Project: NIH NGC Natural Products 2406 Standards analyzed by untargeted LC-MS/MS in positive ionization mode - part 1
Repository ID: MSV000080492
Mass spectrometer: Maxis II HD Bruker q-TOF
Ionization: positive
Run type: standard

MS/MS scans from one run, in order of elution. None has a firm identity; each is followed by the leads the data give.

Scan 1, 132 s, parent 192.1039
147.045/999 C9H7O2+
119.049/334 C8H7O+
91.055/114 C7H7+
192.102/82 C11H14NO2+ (precursor)
148.048/77
ID: Ion formula probably C11H14NO2+.

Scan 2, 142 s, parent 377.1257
147.044/999 C9H7O2+
119.049/263 C8H7O+
91.055/145 C7H7+
148.045/43
ID: Ion formula probably C19H21O8+.

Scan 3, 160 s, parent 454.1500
454.145/999 C24H24NO8+ (precursor)
263.103/330
369.081/299
422.117/241
202.053/159 C4H12NO8+
212.087/138
179.031/121
452.085/83
370.084/80
213.037/79 C9H9O6+
168.083/66
294.068/63
217.035/61 C8H9O7+
188.122/59
219.090/57
423.139/53
216.061/52
ID: Ion formula probably C24H24NO8+. This ion alone may not settle the call.

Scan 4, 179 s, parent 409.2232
409.219/999 C20H34NaO7+ (precursor)
225.109/283 C10H18NaO4+
226.110/49
207.097/17 C10H16NaO3+
207.069/15
ID: [M+Na]+ of C20H34O7; a weak lead is CC(O)CC1CCC(C(C)C(=O)OC(C)CC2CCC(C(C)C(=O)O)O2)O1 or something close to it. Likely class: Carboxylic acids and derivatives.
Structure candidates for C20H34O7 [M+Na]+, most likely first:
- CC(O)CC1CCC(C(C)C(=O)OC(C)CC2CCC(C(C)C(=O)O)O2)O1, p=0.41
- none of these, p=0.59

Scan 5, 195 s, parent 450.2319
450.233/999 C27H32NO5+ (precursor)
248.058/932 C12H10NO5+
204.065/611 C11H10NO3+
230.042/405
390.211/379
216.064/259 C12H10NO3+
134.059/241 C8H8NO+
203.177/217 C15H23+
391.217/204
175.150/185 C13H19+
147.115/173
432.221/171 C27H30NO4+
162.056/129 C9H8NO2+
219.175/120 C15H23O+
433.225/95
107.085/95 C8H11+
177.148/86 C9H21O3+
249.043/85
93.066/84
405.223/83
126.099/76
187.146/74 C14H19+
ID: Ion formula probably C27H32NO5+. This scan alone may not settle the call.

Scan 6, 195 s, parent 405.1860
199.015/999 C9H8ClO3+
196.997/341
215.011/180
201.013/96
109.109/68
171.020/55 C8H8ClO2+
151.074/54 C9H11O2+
79.051/51
127.075/51 C7H11O2+
134.996/49
105.073/49
101.026/49
202.094/47
166.017/45
88.041/43
303.081/40 C17H16ClO3+
ID: C23H30ClO4+; most likely C23H29ClO4 as [M+H]+. No structure assigned.
Structure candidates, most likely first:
- ascochlorin, CC(C=CC1(C)C(C)CCC(=O)C1C)=CCc1c(O)c(Cl)c(C)c(C=O)c1O as [M+H]+, p=0.24
- Ascofuranol, CC(=CCc1c(O)c(Cl)c(C)c(C=O)c1O)CCC=C(C)C1CC(O)C(C)(C)O1 as [M+H-H2O]+, p=0.04
- none of these, p=0.72

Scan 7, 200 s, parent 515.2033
515.197/999 C24H32N2NaO9+ (precursor)
352.175/849
186.017/641
251.122/255
287.064/186
127.075/103 C7H11O2+
353.169/95
244.121/65
146.823/62
158.024/57
81.069/56
159.120/52
259.003/47
430.955/44
226.117/42
231.154/35
162.124/35 C9H17NNa+
155.032/34 C5H8NaO4+
ID: [M+Na]+ of C24H32N2O9; best candidate, uncertain: CCC(=NC(=O)c1cccc(NC=O)c1O)C(=O)OC(C)C(OC(=O)C(C)CC)C(CC)C(=O)O. Likely class: Benzene and substituted derivatives.
Structure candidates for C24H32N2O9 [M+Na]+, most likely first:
- CCC(=NC(=O)c1cccc(NC=O)c1O)C(=O)OC(C)C(OC(=O)C(C)CC)C(CC)C(=O)O, p=0.60
- Antimycin A5b, CCC1C(=O)OC(C)C(NC(=O)c2cccc(NC=O)c2O)C(=O)OC(C)C1OC(=O)CC(C)C, p=0.06
- CCC(C)C(=O)OC1C(C)OC(=O)C(NC(=O)c2cccc(NC=O)c2O)C(C)OC(=O)C1CC, p=0.05
- none of these, p=0.29

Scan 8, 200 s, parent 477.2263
136.039/999 C7H6NO2+
127.075/220 C7H11O2+
219.074/135
108.045/63 C6H6NO+
153.090/56 C9H13O2+
155.053/42
154.049/40 C7H8NO3+
ID: Ion formula probably C24H33N2O8+.

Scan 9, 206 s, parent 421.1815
199.015/999 C9H8ClO3+
263.046/374 C14H12ClO3+
196.999/250 C9H6ClO3+
200.016/158
201.013/117 C12H6ClO+
317.087/109
153.125/101
403.167/99 C23H28ClO4+
227.045/96 C11H12ClO3+
199.076/77 C13H11O2+
145.103/74 C11H13+
135.042/63
172.089/55
185.004/55
79.054/54 C6H7+
109.099/54 C8H13+
264.040/53
83.051/53 C5H7O+
125.096/52 C8H13O+
193.039/51
202.015/49
107.051/46
ID: C23H30ClO5+; most likely C23H29ClO5 as [M+H]+. No structure assigned.
Structure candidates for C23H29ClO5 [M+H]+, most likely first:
- Ascofuranone, CC(=CCc1c(O)c(Cl)c(C)c(C=O)c1O)CCC=C(C)C1CC(=O)C(C)(C)O1, p=0.37
- C=C(C=CC1(C)C(C)CCC(=O)C1C)C(O)Cc1c(O)c(Cl)c(C)c(C=O)c1O, p=0.13
- 8'-Hydroxyascochlorin, CC(C=CC1(C)C(C)C(=O)CC(O)C1C)=CCc1c(O)c(Cl)c(C)c(C=O)c1O, p=0.08
- none of these, p=0.42

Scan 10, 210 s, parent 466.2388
199.016/999
201.011/113 C12H6ClO+
196.999/107 C9H6ClO3+
135.118/75 C10H15+
267.079/70 C14H16ClO3+
200.021/68
389.191/41 C23H30ClO3+
ID: C25H37ClNO5+; most likely C25H33ClO5 as [M+NH4]+. No structure assigned.
Structure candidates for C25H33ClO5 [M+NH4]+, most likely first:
- CC(=O)Oc1c(Cl)c(C)c(C=O)c(O)c1CC=C(C)CCC1(C)C(C)CCC(=O)C1C, p=0.47
- CC(=O)OC1CCC(C)C(C)(C=CC(C)=CCc2c(O)c(Cl)c(C)c(C=O)c2O)C1C (in silico), p=0.06
- none of these, p=0.47

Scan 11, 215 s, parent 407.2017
199.015/999 C9H8ClO3+
196.999/203 C9H6ClO3+
201.014/130
200.018/125
93.070/58 C7H9+
389.197/52
79.057/52
227.049/49 C11H12ClO3+
135.116/45 C10H15+
ID: C23H32ClO4+; most likely C23H31ClO4 as [M+H]+. No structure assigned.
Structure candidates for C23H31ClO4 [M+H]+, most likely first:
- CC(C=CC1(C)C(C)CCC(O)C1C)=CCc1c(O)c(Cl)c(C)c(C=O)c1O, p=0.07
- LL-Z1272alpha epoxide, CC(=CCc1c(O)c(Cl)c(C)c(C=O)c1O)CCC=C(C)CCC1OC1(C)C, p=0.05
- Ilicicolinal E, CC(C)=CCC=C(C)C1CCC(C)(O)C1Cc1c(O)c(Cl)c(C)c(C=O)c1O, p=0.05
- C=C1CCC(O)C(C)(C)C1CCC(C)=CCc1c(O)c(Cl)c(C)c(C=O)c1O, p=0.05
- CC(=CCc1c(O)c(Cl)c(C)c(C=O)c1O)CCC1(C)CCC(C)C(=O)C1C, p=0.04
- none of these, p=0.74

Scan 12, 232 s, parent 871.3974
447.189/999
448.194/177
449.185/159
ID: Ion formula probably C46H66Cl2NaO10+.
Structure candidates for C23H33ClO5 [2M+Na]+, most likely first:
- Chlorocylindrocarpol, CC(=CCc1c(O)c(Cl)c(C)c(C=O)c1O)CCC=C(C)CCC(O)C(C)(C)O, p=0.30
- Cc1c(Cl)c(O)c(CC2C(C)(O)CCC3C(C)(C)C(O)CCC23C)c(O)c1C=O, p=0.09
- Cc1c(Cl)c(O)c(CCC(C)CCCC(C)C2CC(=O)C(C)(C)O2)c(O)c1C=O, p=0.06
- none of these, p=0.55

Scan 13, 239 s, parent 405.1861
199.015/999 C9H8ClO3+
196.997/523
181.077/123 C11H14Cl+
211.017/117
109.105/114
265.070/114
223.018/109 C11H8ClO3+
155.081/105
169.038/105
159.115/97 C12H15+
105.073/97
201.011/97 C12H6ClO+
113.032/89
107.049/88 C7H7O+
175.076/86 C11H11O2+
174.105/84
200.082/84
119.080/83
203.068/83 C12H11O3+
193.156/78 C13H21O+
201.064/75
209.963/75
ID: Ion formula probably C23H30ClO4+.
Structure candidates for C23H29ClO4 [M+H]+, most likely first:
- ascochlorin, CC(C=CC1(C)C(C)CCC(=O)C1C)=CCc1c(O)c(Cl)c(C)c(C=O)c1O, p=0.24
- none of these, p=0.76

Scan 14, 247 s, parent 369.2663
81.070/999 C6H9+
93.069/762 C7H9+
95.084/718 C7H11+
79.054/586 C6H7+
107.084/430 C8H11+
149.132/392 C11H17+
109.099/370
135.116/368 C10H15+
121.104/363
91.052/308 C7H7+
105.070/293 C8H9+
105.045/200
231.210/131 C17H27+
173.134/112 C13H17+
97.066/100 C6H9O+
95.050/98 C6H7O+
92.063/87
309.250/81
291.224/81
249.215/76
123.115/70 C9H15+
82.057/67
ID: C21H37O5+; most likely C21H36O5 as [M+H]+. No structure assigned.
Structure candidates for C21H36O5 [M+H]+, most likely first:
- 1,4r-diacetoxy-2r-hydroxy-n-heptadec-16-yne, C#CCCCCCCCCCCCC(CC(O)COC(C)=O)OC(C)=O, p=0.13
- none of these, p=0.87

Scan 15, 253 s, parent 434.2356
248.055/999
216.065/839 C12H10NO3+
230.043/446 C12H8NO4+
416.222/440 C27H30NO3+
173.134/308 C13H17+
134.060/288 C8H8NO+
258.077/222 C14H12NO4+
249.061/197
417.221/181
217.071/146
162.052/113
145.101/108 C11H13+
174.139/101
232.061/90 C12H10NO4+
131.088/89
144.066/76 C6H10NO3+
230.076/75
244.099/73 C14H14NO3+
434.231/70 C27H32NO4+ (precursor)
143.083/69
135.063/64
147.118/61 C11H15+
ID: C27H32NO4+; most likely C27H31NO4 as [M+H]+. No structure assigned.
Structure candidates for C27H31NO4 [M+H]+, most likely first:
- Ilicicolin H, CC=CC1C(C(=O)c2c(O)ncc(-c3ccc(O)cc3)c2O)C=C(C)C2CCC(C)CC21, p=0.50
- CC1CCC2C(C=CC(C)C2(C)C=CC(=O)c2c(O)c(-c3ccc(O)cc3)c[nH]c2=O)C1, p=0.08
- none of these, p=0.42

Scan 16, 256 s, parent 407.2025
199.015/999 C9H8ClO3+
197.003/238
201.011/158 C12H6ClO+
200.019/106
389.184/63 C23H30ClO3+
171.021/46 C8H8ClO2+
121.098/46
139.112/44 C9H15O+
ID: Ion formula probably C23H32ClO4+. This ion alone may not settle the call.

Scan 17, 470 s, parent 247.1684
124.087/999 C6H10N3+
148.086/287 C8H10N3+
107.060/216 C6H7N2+
83.059/84 C4H7N2+
206.143/82
230.140/45 C12H16N5+
164.988/43
ID: Ion formula probably C12H19N6+.
